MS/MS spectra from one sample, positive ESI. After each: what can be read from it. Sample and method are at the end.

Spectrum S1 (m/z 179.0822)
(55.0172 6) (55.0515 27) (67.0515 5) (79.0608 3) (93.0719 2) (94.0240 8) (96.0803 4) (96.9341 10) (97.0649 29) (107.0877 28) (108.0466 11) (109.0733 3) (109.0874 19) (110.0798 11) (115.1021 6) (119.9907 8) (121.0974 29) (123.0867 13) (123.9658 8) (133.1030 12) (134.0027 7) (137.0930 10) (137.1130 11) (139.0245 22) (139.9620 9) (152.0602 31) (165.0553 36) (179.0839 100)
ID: Best ion formula, uncertain: C9H16KO+. This ion alone may not settle the call. It comes off at 1.6 min.

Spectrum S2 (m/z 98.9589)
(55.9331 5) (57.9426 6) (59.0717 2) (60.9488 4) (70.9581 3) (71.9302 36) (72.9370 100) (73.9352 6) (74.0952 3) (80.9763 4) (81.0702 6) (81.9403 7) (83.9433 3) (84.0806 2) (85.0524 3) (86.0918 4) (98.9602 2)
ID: Reads as inorganic or metal-containing ion. (p = 0.80). It comes off at 4.1 min.

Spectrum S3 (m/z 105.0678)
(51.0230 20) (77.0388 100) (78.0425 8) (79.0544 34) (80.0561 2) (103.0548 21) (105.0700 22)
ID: No annotation. It comes off at 1.9 min.

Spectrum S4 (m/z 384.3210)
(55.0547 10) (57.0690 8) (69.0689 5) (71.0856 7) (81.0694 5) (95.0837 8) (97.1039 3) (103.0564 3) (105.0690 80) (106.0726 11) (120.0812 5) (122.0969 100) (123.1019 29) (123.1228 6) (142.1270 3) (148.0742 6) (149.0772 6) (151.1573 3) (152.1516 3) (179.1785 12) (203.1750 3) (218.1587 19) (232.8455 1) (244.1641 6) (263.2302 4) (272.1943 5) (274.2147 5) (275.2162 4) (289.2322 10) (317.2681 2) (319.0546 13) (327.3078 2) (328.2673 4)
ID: Best ion formula, uncertain: C26H42NO+. (p = 0.53). It comes off at 3.0 min.
Peak formulas, by exact mass: m/z 55.0547 C4H7+; m/z 57.0690 C4H9+; m/z 69.0689 C5H9+; m/z 71.0856 C5H11+; m/z 81.0694 C6H9+; m/z 95.0837 C7H11+; m/z 105.0690 C8H9+; m/z 120.0812 C8H10N+; m/z 122.0969 C8H12N+; m/z 148.0742 C9H10NO+; m/z 179.1785 C13H23+; m/z 274.2147 C18H28NO+ (C8H14 lost)

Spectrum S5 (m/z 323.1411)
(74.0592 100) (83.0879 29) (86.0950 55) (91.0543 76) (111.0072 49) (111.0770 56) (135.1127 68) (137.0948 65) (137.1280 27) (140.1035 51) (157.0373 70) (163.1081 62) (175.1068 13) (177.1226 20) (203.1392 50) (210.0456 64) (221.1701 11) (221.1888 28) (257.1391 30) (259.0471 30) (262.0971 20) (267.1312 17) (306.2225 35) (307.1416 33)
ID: By mass alone: 91.0543 C7H7+, 86.0950 C5H12N+, 74.0592 C3H8NO+. Often a marker: 91.0543 (benzyl or tropylium), 86.0950 (leucine or isoleucine immonium); isomers are possible. It comes off at 2.2 min.

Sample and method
Source: Antarctic bacteria
Instrument: Agilent QTOF
Study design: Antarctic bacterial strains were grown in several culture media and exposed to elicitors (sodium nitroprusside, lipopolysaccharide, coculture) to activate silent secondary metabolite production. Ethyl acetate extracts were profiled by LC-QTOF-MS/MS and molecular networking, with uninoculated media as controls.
Run details: medium: CGA; treatment: sodium nitroprusside (SNP)
Data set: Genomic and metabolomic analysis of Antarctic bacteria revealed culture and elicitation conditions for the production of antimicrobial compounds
Keywords: Metabolome, Antarctic, Bacteria
Repository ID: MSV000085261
